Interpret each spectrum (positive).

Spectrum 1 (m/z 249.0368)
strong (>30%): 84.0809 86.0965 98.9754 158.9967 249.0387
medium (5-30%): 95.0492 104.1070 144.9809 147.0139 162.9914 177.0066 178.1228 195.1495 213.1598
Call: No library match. No formula scored well. Low-mass fragments fit 95.0492 C6H7O+. tR 0.3 min.

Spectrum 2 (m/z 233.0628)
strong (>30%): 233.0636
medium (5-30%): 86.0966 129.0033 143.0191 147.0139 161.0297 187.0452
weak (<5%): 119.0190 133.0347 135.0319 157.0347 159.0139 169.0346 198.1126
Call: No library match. No formula scored well. tR 0.3 min.

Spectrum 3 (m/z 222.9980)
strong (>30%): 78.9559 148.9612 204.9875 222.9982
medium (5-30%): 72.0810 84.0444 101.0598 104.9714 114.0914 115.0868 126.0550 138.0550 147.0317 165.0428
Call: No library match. No formula scored well. Losses from the precursor: H2O to 204.9875. tR 0.3 min.

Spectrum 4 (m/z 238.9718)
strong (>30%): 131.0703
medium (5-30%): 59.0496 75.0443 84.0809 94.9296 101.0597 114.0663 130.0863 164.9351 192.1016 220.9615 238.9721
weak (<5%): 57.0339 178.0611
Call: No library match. No formula scored well. Losses from the precursor: H2O to 220.9615. tR 0.3 min.

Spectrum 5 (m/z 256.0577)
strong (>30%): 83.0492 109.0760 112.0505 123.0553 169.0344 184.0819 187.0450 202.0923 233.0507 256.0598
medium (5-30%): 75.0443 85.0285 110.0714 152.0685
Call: Ion formula C9H15KNO5+; adduct and structure open. Another ion of the same compound would help confirm this. tR 0.3 min.

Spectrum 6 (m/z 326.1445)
strong (>30%): 89.0597 [C4H9O2+] 121.0648 [C8H9O+] 127.0390 [C6H7O3+ loss of C6H17NO6] 201.0070 219.0178 290.1232 [C12H20NO7+ loss of 2 H2O] 308.1342 [C12H22NO8+ loss of H2O]
medium (5-30%): 83.0493 [C5H7O+] 86.0966 [C5H12N+] 132.1019 [C6H14NO2+ loss of C6H10O7] 138.0914 [C8H12NO+ loss of C4H12O8] 195.1228 [C8H19O5+ loss of C4H5NO4] 257.0329 272.1131 [C12H18NO6+ loss of 3 H2O]
Call: Tentative composition C12H24NO9+. (p = 0.59). tR 0.3 min.
Possible structures for C12H23NO9 [M+H]+ (probability): OCC1NCC(OC2OC(CO)C(O)C(O)C2O)C(O)C1O, p=0.04; OCC1NCC(O)C(OC2OC(CO)C(O)C(O)C2O)C1O, p=0.04; O=C(NC1CC(O)C(CO)OC1O)C(O)C(O)C(O)CCO, p=0.03; not listed, p=0.89

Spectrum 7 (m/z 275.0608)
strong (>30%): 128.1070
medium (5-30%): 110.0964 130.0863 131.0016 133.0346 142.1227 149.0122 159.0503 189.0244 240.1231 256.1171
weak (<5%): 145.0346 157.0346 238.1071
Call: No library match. No formula scored well. tR 0.4 min.

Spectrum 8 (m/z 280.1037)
strong (>30%): 136.0618 [C5H6N5+ loss of C6H8O4] 176.0931 [C8H10N5+ loss of C3H4O4] 280.1036 [C11H14N5O4+ precursor]
medium (5-30%): 82.0652 [C5H8N+ loss of C6H6N4O4] 100.0757 [C5H10NO+ loss of C6H4N4O3] 128.0706 [C6H10NO2+ loss of C5H4N4O2] 146.0812 162.0774 [C7H8N5+ loss of C4H6O4] 164.0919 218.1038 [C10H12N5O+ loss of CH2O3] 234.0985 [C10H12N5O2+ loss of CH2O2] 236.1142 [C10H14N5O2+ loss of CO2]
weak (<5%): 83.0492 [C5H7O+ loss of C6H7N5O3] 244.1181
Call: Tentatively decoyinine, C=C1OC(CO)(n2cnc3c(N)ncnc32)C(O)C1O or a related isomer (C11H13N5O4, [M+H]+). (p = 0.55). tR 0.4 min.
Possible structures for C11H13N5O4 [M+H]+ (probability): decoyinine, C=C1OC(CO)(n2cnc3c(N)ncnc32)C(O)C1O, p=0.35; Nc1ncnc2c1ncn2C1(C(=O)O)CCC(O)C1O, p=0.03; not listed, p=0.62

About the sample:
Source: Homo sapiens
Mass spectrometer: Q Exactive
Study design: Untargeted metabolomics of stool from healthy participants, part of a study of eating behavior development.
This injection: material: stool; extract: ethanol-water (9:1); clinical group: healthy; method: C18 RP-UHPLC, Q Exactive, positive mode
Data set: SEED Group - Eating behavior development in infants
